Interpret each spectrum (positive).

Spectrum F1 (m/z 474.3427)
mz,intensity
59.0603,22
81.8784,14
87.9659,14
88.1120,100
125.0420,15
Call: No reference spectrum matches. Formula: undetermined. Fragments with one fitting formula: 88.1120 C5H14N+, 59.0603 C2H7N2+. The spectrum may be mixed. It comes off at 19.5 min. Energy setting: 30.

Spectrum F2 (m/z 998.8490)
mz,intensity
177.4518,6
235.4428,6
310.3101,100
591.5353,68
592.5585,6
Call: Best ion formula, uncertain: C59H117NO8P+. (p = 0.59) The spectrum may be mixed. It comes off at 20.2 min. Energy setting: 30.
Peaks:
- 591.5353 = C38H71O4+
- 310.3101 = C20H40NO+
Ranked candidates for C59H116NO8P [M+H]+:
- 0.10 CCCCCCC=CCCCCCCCCCC(=O)OC(COCCCCCCCCCCCCCCCCCC)COP(=O)(O)OCCNC(=O)CCCCCCCCCCCCCCCCC
- 0.90 other

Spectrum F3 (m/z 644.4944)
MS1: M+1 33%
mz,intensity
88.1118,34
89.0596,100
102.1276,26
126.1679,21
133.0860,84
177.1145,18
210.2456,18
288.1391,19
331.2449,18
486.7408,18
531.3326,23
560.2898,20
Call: Best ion formula, uncertain: C32H70NO11+. (p = 0.78). It comes off at 19.7 min. Energy setting: 30.
Peaks:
- 177.1145 = C11H15NO+•
- 133.0860 = C6H13O3+
- 89.0596 = C4H9O2+

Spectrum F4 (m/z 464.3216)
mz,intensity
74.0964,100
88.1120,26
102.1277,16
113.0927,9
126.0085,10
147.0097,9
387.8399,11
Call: Best ion formula, uncertain: C23H46NO8+. Another ion of the same compound would help confirm this. (p = 0.60) The spectrum may be mixed. It comes off at 19.5 min. Energy setting: 30.
Peaks:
- 102.1277 = C6H16N+
- 88.1120 = C5H14N+
- 74.0964 = C4H12N+

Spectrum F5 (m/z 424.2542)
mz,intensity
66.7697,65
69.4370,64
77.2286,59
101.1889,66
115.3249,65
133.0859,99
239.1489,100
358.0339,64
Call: Best ion formula, uncertain: C19H38NO9+. Another ion of the same compound would help confirm this. Much of the strong signal is not assigned to this ion. The spectrum may be mixed. It comes off at 19.3 min. Energy setting: 30.

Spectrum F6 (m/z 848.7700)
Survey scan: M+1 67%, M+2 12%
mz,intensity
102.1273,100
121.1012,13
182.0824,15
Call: Composition C53H102NO6+; not identified further. (p = 0.92). It comes off at 20.0 min. Energy setting: 30.
Peaks:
- 121.1012 = C9H13+

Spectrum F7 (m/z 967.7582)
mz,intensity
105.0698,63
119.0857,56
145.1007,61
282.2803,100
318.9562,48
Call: Composition C63H100NO6+; not identified further. The selected precursor is its M+1 isotope peak. (p = 0.96). It comes off at 19.7 min. Energy setting: 30.

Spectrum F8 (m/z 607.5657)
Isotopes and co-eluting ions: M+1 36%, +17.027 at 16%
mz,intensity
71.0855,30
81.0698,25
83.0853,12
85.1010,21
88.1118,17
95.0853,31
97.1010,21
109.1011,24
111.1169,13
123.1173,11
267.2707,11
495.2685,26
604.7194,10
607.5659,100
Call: Best ion formula, uncertain: C39H75O4+. It comes off at 19.2 min. Energy setting: 30.
Peaks:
- 607.5659 = C39H75O4+ (precursor)
- 123.1173 = C9H15+
- 111.1169 = C8H15+
- 109.1011 = C8H13+
- 97.1010 = C7H13+
- 95.0853 = C7H11+
- 85.1010 = C6H13+
- 83.0853 = C6H11+
- 81.0698 = C6H9+
- 71.0855 = C5H11+

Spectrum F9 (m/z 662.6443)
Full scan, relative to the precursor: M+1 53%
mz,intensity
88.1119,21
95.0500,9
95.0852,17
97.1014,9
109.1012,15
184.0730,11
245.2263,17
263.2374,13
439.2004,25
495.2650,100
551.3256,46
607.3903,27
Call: Composition C43H84NO3+; not identified further. This scan alone may not settle the call. Much of the strong signal is not assigned to this ion. It comes off at 19.5 min. Energy setting: 30.

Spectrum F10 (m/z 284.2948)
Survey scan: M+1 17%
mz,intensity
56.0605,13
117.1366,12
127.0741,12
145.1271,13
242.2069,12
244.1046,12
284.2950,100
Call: Best ion formula, uncertain: C18H38NO+. It comes off at 19.6 min. Energy setting: 30.

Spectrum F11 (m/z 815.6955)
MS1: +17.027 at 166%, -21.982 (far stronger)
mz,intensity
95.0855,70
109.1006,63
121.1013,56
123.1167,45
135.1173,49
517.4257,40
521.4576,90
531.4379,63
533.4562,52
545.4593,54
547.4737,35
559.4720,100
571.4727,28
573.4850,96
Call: Best ion formula, uncertain: C51H92NO6+. The selected precursor is its M+1 isotope peak. (p = 0.74). It comes off at 20.2 min. Energy setting: 30.

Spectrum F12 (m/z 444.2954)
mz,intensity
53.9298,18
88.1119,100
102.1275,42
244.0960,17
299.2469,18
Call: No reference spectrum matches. Formula candidates: C23H42NO7+ (score 0.51, explains 71%). Fragments with one fitting formula: 102.1275 C6H16N+, 88.1119 C5H14N+. The spectrum may be mixed. It comes off at 20.1 min. Energy setting: 30.

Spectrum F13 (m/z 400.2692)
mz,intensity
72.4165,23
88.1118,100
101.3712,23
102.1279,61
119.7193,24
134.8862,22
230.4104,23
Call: Best ion formula, uncertain: C21H38NO6+. This scan alone may not settle the call. (p = 0.76) The spectrum may be mixed. It comes off at 19.7 min. Energy setting: 30.
Peaks:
- 102.1279 = C6H16N+
- 88.1118 = C5H14N+

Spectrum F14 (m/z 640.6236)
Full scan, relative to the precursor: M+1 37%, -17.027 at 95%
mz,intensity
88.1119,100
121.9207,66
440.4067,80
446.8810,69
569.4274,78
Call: Composition C40H82NO4+; not identified further. Much of the strong signal is not assigned to this ion. It comes off at 20.0 min. Energy setting: 30.

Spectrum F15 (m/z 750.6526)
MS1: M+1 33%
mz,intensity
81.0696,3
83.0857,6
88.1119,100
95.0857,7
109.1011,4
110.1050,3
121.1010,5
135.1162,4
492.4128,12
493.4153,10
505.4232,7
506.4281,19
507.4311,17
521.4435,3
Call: Best ion formula, uncertain: C46H86NO6+. The selected precursor is its M+2 isotope peak. (p = 0.67). It comes off at 19.3 min. Energy setting: 30.

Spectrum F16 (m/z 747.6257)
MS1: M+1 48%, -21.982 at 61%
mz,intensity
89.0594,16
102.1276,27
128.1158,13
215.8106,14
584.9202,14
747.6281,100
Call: Best ion formula, uncertain: C48H84NaO4+. Another ion of the same compound would help confirm this. It comes off at 20.0 min. Energy setting: 30.

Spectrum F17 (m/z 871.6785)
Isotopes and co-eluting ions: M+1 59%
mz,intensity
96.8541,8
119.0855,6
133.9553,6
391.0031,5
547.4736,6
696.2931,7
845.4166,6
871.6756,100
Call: Best ion formula, uncertain: C55H92NaO6+. Another ion of the same compound would help confirm this. It comes off at 20.1 min. Energy setting: 30.

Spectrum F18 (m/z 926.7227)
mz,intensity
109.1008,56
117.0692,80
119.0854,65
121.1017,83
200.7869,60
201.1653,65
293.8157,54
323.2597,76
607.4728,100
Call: Best ion formula, uncertain: C60H96NO6+. (p = 0.77). It comes off at 19.4 min. Energy setting: 30.
Peaks:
- 607.4728 = C40H63O4+
- 323.2597 = C23H33N+•
- 121.1017 = C9H13+
- 119.0854 = C9H11+
- 117.0692 = C9H9+
- 109.1008 = C8H13+

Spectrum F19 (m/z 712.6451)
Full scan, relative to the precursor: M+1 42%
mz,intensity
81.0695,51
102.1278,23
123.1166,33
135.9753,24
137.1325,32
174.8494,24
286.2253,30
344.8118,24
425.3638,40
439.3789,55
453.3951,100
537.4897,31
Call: Composition C43H86NO6+; not identified further. It comes off at 19.8 min. Energy setting: 30.

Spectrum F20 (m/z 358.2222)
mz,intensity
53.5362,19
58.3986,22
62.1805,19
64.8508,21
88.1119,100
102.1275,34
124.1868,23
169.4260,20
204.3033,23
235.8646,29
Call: Best ion formula, uncertain: C18H32NO6+. Another ion of the same compound would help confirm this. Much of the strong signal is not assigned to this ion. The spectrum may be mixed. It comes off at 19.5 min. Energy setting: 30.

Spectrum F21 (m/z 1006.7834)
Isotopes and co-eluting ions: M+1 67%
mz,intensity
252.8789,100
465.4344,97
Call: Best ion formula, uncertain: C59H109NO9P+. This scan alone may not settle the call. Much of the strong signal is not assigned to this ion. It comes off at 19.2 min. Energy setting: 30.

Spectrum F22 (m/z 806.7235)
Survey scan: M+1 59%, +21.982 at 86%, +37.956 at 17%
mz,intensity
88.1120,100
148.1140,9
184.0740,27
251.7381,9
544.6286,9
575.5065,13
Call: Composition C50H96NO6+; not identified further. Class: Glycerolipids. This scan alone may not settle the call. (p = 0.94). It comes off at 19.6 min. Energy setting: 30.

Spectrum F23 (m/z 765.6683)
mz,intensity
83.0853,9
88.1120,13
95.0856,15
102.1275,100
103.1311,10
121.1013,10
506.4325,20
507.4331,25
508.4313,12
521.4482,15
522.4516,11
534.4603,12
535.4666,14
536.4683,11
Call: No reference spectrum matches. Formula: undetermined. Fragments with one fitting formula: 121.1013 C9H13+, 102.1275 C6H16N+, 95.0856 C7H11+, 88.1120 C5H14N+, 83.0853 C6H11+. It comes off at 19.8 min. Energy setting: 30.

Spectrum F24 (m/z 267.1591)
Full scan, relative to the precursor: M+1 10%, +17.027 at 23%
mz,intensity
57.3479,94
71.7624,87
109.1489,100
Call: Best ion formula, uncertain: C15H23O4+. This scan alone may not settle the call. Much of the strong signal is not assigned to this ion. It comes off at 19.6 min. Energy setting: 30.

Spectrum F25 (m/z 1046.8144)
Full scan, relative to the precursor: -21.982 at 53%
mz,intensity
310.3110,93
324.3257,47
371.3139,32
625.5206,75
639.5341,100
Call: Best ion formula, uncertain: C60H114NNaO9P+. Another ion of the same compound would help confirm this. (p = 0.62). It comes off at 19.8 min. Energy setting: 30.
Peaks:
- 639.5341 = C42H71O4+
- 371.3139 = C22H43O4+
- 324.3257 = C21H42NO+

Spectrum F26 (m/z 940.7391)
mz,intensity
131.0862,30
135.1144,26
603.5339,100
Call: Best ion formula, uncertain: C61H98NO6+. The spectrum may be mixed. It comes off at 19.8 min. Energy setting: 30.
Peaks:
- 603.5339 = C39H71O4+
- 131.0862 = C10H11+

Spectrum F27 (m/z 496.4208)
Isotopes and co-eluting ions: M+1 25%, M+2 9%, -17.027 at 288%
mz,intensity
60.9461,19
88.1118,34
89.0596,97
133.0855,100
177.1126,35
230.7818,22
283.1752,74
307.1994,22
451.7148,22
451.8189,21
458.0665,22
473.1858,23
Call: Best ion formula, uncertain: C26H58NO7+. (p = 0.68). It comes off at 19.6 min. Energy setting: 30.
Peaks:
- 283.1752 = C12H27O7+

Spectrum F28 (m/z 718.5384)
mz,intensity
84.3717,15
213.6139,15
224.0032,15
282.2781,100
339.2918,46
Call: Composition C39H77NO8P+; not identified further. Class: Glycerophospholipids. (p = 0.96) The spectrum may be mixed. It comes off at 19.7 min. Energy setting: 30.
Peaks:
- 339.2918 = C24H37N+•
- 282.2781 = C18H36NO+

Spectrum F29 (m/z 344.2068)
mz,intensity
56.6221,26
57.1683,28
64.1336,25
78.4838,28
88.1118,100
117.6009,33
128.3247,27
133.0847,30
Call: Best ion formula, uncertain: C17H30NO6+. Another ion of the same compound would help confirm this. Much of the strong signal is not assigned to this ion. The spectrum may be mixed. It comes off at 19.6 min. Energy setting: 30.

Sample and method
Organism: Caenorhabditis elegans
Instrument: Thermo Orbitrap ID-X Tribrid
Method: positive mode lipidomics, C18
Genotype: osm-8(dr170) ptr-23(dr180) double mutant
Material: whole worms (day 1 adults)
Time: day 1 adult
Medium: NGM plates with OP50, 51 mM NaCl
Sample: sample source: C.Elegans tissue
Data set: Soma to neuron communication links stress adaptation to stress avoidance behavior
